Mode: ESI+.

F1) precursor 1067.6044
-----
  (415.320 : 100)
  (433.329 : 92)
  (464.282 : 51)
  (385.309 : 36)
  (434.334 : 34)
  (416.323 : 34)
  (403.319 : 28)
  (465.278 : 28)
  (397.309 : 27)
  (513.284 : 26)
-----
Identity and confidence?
Ion formula probably C54H97O16S2+. The selected precursor is its M+2 isotope peak. Retention 4.4 min.

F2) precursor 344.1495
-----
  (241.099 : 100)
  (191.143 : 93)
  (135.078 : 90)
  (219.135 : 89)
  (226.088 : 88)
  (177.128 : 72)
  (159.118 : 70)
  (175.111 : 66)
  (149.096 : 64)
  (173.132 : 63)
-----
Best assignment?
Ion formula probably C16H26NO5S+. A better scan would help confirm this. Retention 2.9 min.
Assigned peaks: m/z 149.096 C10H13O+; m/z 159.118 C9H19S+; m/z 173.132 C13H17+; m/z 175.111 C12H15O+; m/z 177.128 C12H17O+; m/z 191.143 C13H19O+

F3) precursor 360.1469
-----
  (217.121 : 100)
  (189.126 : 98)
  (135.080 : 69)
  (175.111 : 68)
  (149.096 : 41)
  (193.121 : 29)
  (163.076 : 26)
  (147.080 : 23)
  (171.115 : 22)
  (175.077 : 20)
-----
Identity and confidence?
Likely formula C16H25NO6S ([M+H]+, ion C16H26NO6S+). Retention 3.6 min.
Assigned peaks: m/z 135.080 C9H11O+; m/z 147.080 C10H11O+; m/z 149.096 C10H13O+; m/z 163.076 C10H11O2+; m/z 171.115 C13H15+; m/z 175.077 C8H15O2S+; m/z 175.111 C12H15O+; m/z 189.126 C13H17O+; m/z 193.121 C12H17O2+; m/z 217.121 C14H17O2+

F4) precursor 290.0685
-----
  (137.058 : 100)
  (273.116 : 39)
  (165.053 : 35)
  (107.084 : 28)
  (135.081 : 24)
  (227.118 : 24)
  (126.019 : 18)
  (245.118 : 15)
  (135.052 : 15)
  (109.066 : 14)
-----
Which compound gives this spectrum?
Likely formula C11H15NO6S ([M+H]+, ion C11H16NO6S+). A better scan would help confirm this. Retention 1.6 min.
Assigned peaks: m/z 107.084 C8H11+; m/z 109.066 C7H9O+; m/z 126.019 C5H4NO3+; m/z 135.081 C9H11O+; m/z 137.058 C8H9O2+; m/z 165.053 C9H9O3+

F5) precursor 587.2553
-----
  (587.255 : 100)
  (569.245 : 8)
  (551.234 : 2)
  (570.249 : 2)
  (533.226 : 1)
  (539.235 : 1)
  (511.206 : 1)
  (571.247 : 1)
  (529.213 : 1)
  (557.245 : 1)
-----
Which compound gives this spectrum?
Losses from the precursor: H2O to 569.245, 2 H2O to 551.234, 3 H2O to 533.226. Ranked ion formulas (unconfirmed): C35H40O6P+ 0.20; C37H35N2O5+ 0.10. Retention 3.8 min.

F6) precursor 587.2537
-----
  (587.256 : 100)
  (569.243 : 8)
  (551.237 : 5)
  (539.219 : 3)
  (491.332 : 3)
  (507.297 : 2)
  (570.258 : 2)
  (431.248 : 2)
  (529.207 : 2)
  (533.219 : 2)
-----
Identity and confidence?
Losses from the precursor: H2O to 569.243, 3 H2O to 533.219, SO3 to 507.297. Ranked ion formulas (unconfirmed): C25H39N4O12+ 0.20. Retention 4.3 min.

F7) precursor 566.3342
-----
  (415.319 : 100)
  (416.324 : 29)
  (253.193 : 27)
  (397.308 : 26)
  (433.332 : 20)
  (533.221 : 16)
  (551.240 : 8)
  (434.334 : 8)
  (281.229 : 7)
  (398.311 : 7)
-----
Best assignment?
[M+NH4]+ of C27H48O9S; a weak lead is 5beta-scymnol sulfate, CC(CCC(O)C(CO)COS(=O)(=O)O)C1CCC2C3C(O)CC4CC(O)CCC4(C)C3CC(O)C12C or something close to it. Likely class: Steroids and steroid derivatives. Retention 4.1 min.
Possible structures for C27H48O9S [M+NH4]+ (probability): 5beta-scymnol sulfate, CC(CCC(O)C(CO)COS(=O)(=O)O)C1CCC2C3C(O)CC4CC(O)CCC4(C)C3CC(O)C12C: 18%; something else: 82%
Assigned peaks: m/z 253.193 C19H25+; m/z 281.229 C18H33S+; m/z 415.319 C24H47O3S+; m/z 433.332 C24H49O4S+

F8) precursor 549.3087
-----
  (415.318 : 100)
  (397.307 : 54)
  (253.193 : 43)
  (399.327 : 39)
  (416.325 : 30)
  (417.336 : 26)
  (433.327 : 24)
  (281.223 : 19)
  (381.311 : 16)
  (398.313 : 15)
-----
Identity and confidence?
Likely formula C27H48O9S ([M+H]+, ion C27H49O9S+). Some main peaks are unassigned, so the spectrum may be mixed. Retention 4.8 min.

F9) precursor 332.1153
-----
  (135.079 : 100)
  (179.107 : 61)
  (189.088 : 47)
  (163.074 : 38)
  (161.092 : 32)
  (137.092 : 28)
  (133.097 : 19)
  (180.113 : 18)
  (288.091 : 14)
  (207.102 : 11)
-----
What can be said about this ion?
Likely formula C14H21NO6S ([M+H]+, ion C14H22NO6S+). Retention 1.7 min.
Assigned peaks: m/z 135.079 C9H11O+; m/z 163.074 C10H11O2+; m/z 179.107 C11H15O2+; m/z 207.102 C12H15O3+; m/z 288.091 C12H18NO5S+ (loss of C2H4O)

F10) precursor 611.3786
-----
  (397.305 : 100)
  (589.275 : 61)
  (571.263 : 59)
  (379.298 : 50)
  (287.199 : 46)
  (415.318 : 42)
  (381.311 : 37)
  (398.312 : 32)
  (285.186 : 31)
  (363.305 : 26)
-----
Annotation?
Ion formula probably C33H55O10+. Some main peaks are unassigned, so the spectrum may be mixed. Retention 4.8 min.

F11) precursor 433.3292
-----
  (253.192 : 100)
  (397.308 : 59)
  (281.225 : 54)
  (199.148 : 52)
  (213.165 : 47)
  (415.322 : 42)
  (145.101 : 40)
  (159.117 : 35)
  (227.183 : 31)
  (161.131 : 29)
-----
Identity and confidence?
Ion formula C27H45O4+; adduct and structure open. Likely class: Steroids and steroid derivatives. Retention 3.9 min.
Assigned peaks: m/z 145.101 C11H13+; m/z 159.117 C12H15+; m/z 199.148 C15H19+; m/z 213.165 C16H21+; m/z 397.308 C27H41O2+ (loss of 2 H2O); m/z 415.322 C27H43O3+ (loss of H2O)

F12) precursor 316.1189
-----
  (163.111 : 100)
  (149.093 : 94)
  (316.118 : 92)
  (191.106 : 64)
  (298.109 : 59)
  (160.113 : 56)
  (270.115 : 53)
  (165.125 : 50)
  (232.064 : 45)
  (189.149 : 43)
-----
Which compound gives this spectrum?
Likely formula C14H21NO5S ([M+H]+, ion C14H22NO5S+). A better scan would help confirm this. Retention 3.2 min.
Assigned peaks: m/z 160.113 C11H14N+; m/z 163.111 C11H15O+; m/z 191.106 C12H15O2+; m/z 232.064 C9H14NO4S+ (loss of C5H8O); m/z 270.115 C13H20NO3S+ (loss of CH2O2); m/z 298.109 C14H20NO4S+ (loss of H2O); m/z 316.118 C14H22NO5S+ (precursor)

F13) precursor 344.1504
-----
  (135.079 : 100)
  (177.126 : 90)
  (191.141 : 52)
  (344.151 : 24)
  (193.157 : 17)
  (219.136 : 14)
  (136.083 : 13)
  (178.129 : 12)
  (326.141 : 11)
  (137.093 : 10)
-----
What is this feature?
Likely formula C16H25NO5S ([M+H]+, ion C16H26NO5S+). Retention 3.7 min.
Assigned peaks: m/z 135.079 C9H11O+; m/z 177.126 C12H17O+; m/z 193.157 C13H21O+; m/z 219.136 C14H19O2+; m/z 326.141 C16H24NO4S+ (loss of H2O); m/z 344.151 C16H26NO5S+ (precursor)

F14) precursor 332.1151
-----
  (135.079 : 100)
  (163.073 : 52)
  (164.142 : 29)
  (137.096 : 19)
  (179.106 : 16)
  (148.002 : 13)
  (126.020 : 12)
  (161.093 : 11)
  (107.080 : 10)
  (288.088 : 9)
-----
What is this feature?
Ion formula probably C14H22NO6S+. A better scan would help confirm this. Some main peaks are unassigned, so the spectrum may be mixed. Retention 2.7 min.

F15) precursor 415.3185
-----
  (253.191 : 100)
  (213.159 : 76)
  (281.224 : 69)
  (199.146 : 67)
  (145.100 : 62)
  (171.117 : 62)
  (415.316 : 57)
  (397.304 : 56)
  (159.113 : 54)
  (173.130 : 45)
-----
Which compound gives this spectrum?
Ion formula C27H43O3+; adduct and structure open. A better scan would help confirm this. Some main peaks are unassigned, so the spectrum may be mixed. Retention 3.9 min.

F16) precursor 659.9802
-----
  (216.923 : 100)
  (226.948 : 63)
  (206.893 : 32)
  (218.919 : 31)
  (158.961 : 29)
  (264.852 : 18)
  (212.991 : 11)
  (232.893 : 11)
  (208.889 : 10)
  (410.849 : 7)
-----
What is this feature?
Reads as inorganic or metal-containing ion. A better scan would help confirm this. Retention 0.2 min.

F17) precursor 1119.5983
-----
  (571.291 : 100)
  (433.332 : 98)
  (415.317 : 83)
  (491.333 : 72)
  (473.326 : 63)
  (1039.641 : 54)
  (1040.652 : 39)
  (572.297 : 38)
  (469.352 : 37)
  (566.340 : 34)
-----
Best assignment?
Ion formula probably C54H96NaO18S2+. Likely class: Steroids and steroid derivatives. Retention 4.3 min.
Assigned peaks: m/z 1039.641 C54H96NaO15S+ (loss of SO3)

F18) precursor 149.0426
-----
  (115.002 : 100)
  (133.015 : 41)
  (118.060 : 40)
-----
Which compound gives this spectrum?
Ion formula probably C4H6N4NaO+. A better scan would help confirm this. Retention 3.1 min.

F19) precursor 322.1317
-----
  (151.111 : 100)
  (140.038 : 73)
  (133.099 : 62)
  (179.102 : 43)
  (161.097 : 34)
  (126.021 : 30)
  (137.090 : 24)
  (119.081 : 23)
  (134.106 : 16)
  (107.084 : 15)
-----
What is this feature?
Likely formula C13H23NO6S ([M+H]+, ion C13H24NO6S+). A better scan would help confirm this. Retention 3.1 min.
Assigned peaks: m/z 107.084 C8H11+; m/z 126.021 C2H8NO3S+; m/z 133.099 C10H13+; m/z 140.038 C3H10NO3S+; m/z 151.111 C10H15O+; m/z 161.097 C11H13O+

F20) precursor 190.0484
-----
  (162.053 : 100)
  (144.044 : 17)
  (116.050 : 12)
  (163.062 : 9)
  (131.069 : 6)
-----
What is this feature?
Ion formula C10H8NO3+; adduct and structure open. A better scan would help confirm this. Retention 1.2 min.

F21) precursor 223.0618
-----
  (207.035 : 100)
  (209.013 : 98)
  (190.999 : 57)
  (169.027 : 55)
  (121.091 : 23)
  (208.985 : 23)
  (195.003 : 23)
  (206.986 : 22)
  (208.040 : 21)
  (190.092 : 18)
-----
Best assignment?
Reads as siloxane background ion. A better scan would help confirm this. Retention 4.7 min.

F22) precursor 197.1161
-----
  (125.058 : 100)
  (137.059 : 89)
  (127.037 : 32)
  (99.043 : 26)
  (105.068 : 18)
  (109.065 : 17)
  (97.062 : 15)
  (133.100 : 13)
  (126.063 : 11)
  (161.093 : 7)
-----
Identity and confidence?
Likely formula C11H16O3 ([M+H]+, ion C11H17O3+). Retention 4.4 min.
Assigned peaks: m/z 99.043 C5H7O2+ (loss of C6H10O); m/z 109.065 C7H9O+ (loss of C4H8O2); m/z 125.058 C7H9O2+ (loss of C4H8O); m/z 127.037 C6H7O3+ (loss of C5H10); m/z 133.100 C10H13+ (loss of CH2O2 + H2O); m/z 137.059 C8H9O2+ (loss of C3H8O)

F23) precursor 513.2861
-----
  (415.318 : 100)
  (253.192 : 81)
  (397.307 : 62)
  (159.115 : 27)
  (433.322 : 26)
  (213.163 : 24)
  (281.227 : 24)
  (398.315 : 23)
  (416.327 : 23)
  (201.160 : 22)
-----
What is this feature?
[M+H-2H2O]+ of C27H48O9S; a weak lead is 5beta-scymnol sulfate, CC(CCC(O)C(CO)COS(=O)(=O)O)C1CCC2C3C(O)CC4CC(O)CCC4(C)C3CC(O)C12C or something close to it. Likely class: Steroids and steroid derivatives. Retention 4.4 min.
Possible structures for C27H48O9S [M+H-2H2O]+ (probability): 5beta-scymnol sulfate, CC(CCC(O)C(CO)COS(=O)(=O)O)C1CCC2C3C(O)CC4CC(O)CCC4(C)C3CC(O)C12C: 39%; something else: 61%
Assigned peaks: m/z 159.115 C12H15+; m/z 213.163 C16H21+; m/z 415.318 C27H43O3+ (loss of H2O4S)

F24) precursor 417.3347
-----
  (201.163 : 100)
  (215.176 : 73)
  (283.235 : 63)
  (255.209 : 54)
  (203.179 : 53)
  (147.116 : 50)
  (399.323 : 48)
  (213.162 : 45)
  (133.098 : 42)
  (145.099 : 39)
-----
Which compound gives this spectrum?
Ion formula C27H45O3+; adduct and structure open. Retention 4.6 min.

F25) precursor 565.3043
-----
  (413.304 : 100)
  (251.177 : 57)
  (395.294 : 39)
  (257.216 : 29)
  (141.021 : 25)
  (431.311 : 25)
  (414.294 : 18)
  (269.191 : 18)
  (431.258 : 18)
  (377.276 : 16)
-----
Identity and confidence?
Likely formula C27H48O10S ([M+H]+, ion C27H49O10S+). Likely class: Steroids and steroid derivatives. A better scan would help confirm this. Retention 3.6 min.
Assigned peaks: m/z 141.021 C3H9O4S+; m/z 251.177 C19H23+; m/z 395.294 C24H43O2S+; m/z 413.304 C24H45O3S+; m/z 431.258 C26H39O3S+

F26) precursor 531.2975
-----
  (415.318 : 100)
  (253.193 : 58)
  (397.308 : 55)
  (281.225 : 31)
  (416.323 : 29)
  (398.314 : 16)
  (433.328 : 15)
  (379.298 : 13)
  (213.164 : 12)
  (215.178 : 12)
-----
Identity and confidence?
Ion formula C27H47O8S+; adduct and structure open. A better scan would help confirm this. Some main peaks are unassigned, so the spectrum may be mixed. Retention 4.3 min.

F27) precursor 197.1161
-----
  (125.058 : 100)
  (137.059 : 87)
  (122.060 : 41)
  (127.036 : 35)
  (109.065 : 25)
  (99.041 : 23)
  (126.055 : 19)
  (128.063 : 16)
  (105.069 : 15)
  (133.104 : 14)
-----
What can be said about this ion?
Ion formula probably C11H17O3+. Retention 3.6 min.
Possible structures for C11H16O3 [M+H]+ (probability): 7R-hydroxymucidone, CC(C)Cc1ccc(C(C)O)oc1=O: 4%; Zingerol, (R)-, COc1cc(CCC(C)O)ccc1O: 4%; Angupyrone C, Cc1ccc(CCCC(C)O)oc1=O: 3%; something else: 89%
Assigned peaks: m/z 105.069 C8H9+ (loss of C3H8O3); m/z 109.065 C7H9O+ (loss of C4H8O2); m/z 125.058 C7H9O2+ (loss of C4H8O); m/z 137.059 C8H9O2+ (loss of C3H8O)

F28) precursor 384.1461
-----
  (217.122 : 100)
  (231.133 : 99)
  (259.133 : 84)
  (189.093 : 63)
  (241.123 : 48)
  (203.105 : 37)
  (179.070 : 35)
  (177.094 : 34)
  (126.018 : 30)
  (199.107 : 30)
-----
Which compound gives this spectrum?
Likely formula C18H25NO6S ([M+H]+, ion C18H26NO6S+). Retention 3.6 min.
Assigned peaks: m/z 126.018 C5H4NO3+; m/z 177.094 C8H17O2S+; m/z 179.070 C10H11O3+; m/z 203.105 C13H15O2+; m/z 217.122 C14H17O2+; m/z 241.123 C16H17O2+

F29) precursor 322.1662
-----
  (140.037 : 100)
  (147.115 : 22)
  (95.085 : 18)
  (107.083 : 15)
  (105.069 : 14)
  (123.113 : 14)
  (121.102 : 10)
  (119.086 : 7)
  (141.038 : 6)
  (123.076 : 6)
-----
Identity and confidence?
Small ions: 121.102 C9H13+, 119.086 C9H11+. Retention 3.3 min.

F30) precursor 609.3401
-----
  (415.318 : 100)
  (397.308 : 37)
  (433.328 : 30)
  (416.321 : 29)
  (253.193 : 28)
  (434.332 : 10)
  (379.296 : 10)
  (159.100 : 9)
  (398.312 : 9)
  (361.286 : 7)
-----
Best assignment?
Ion formula probably C40H46N2NaO2+. This ion alone may not settle the call. Retention 4.0 min.

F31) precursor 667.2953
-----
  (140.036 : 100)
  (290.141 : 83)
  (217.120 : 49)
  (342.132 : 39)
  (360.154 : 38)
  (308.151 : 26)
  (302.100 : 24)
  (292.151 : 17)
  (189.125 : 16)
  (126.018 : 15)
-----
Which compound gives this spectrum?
Not annotated. Retention 3.1 min.

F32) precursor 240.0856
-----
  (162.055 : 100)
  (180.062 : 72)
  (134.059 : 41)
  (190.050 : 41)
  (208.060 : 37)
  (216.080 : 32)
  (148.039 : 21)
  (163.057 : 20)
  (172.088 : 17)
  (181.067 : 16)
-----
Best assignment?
Ion formula probably C11H14NO5+. A better scan would help confirm this. Retention 3.4 min.
Possible structures for C11H13NO5 [M+H]+ (probability): monocillinol A, C=C1OC2CC(C(=O)OC)=CC(O)C2NC1=O: 8%; monocillinol B, C=C1OC2C=C(C(=O)OC)CC(O)C2NC1=O: 5%; something else: 87%
Assigned peaks: m/z 134.059 C8H8NO+; m/z 148.039 C8H6NO2+ (loss of C3H8O3); m/z 162.055 C9H8NO2+ (loss of C2H6O3); m/z 190.050 C10H8NO3+ (loss of CH6O2); m/z 208.060 C10H10NO4+ (loss of CH4O)

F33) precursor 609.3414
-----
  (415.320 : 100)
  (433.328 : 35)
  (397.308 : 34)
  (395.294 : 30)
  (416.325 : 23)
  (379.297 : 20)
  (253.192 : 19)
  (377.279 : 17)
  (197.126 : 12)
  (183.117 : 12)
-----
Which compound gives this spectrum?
Ion formula probably C32H50NO10+. The selected precursor is its M+1 isotope peak. Retention 4.4 min.

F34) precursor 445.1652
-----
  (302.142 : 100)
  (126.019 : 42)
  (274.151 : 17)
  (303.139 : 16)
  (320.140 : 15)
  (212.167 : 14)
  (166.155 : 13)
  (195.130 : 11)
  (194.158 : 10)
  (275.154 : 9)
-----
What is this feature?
Likely formula C16H32N2O8S2 ([M+H]+, ion C16H33N2O8S2+). Likely class: Fatty Acyls. A better scan would help confirm this. Retention 3.0 min.
Possible structures for C16H32N2O8S2 [M+H]+ (probability): O=C(CCCCCCCCCCC(=O)NCCS(=O)(=O)O)NCCS(=O)(=O)O (in silico): 16%; something else: 84%
Assigned peaks: m/z 126.019 C5H4NO3+; m/z 302.142 C14H24NO4S+; m/z 303.139 C13H23N2O4S+

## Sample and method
Source given for the study: animalia
Acquired on: maXis
Preparation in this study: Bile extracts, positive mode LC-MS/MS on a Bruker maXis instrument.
Method: positive mode LC-MS/MS, maXis
Material: bile
Project: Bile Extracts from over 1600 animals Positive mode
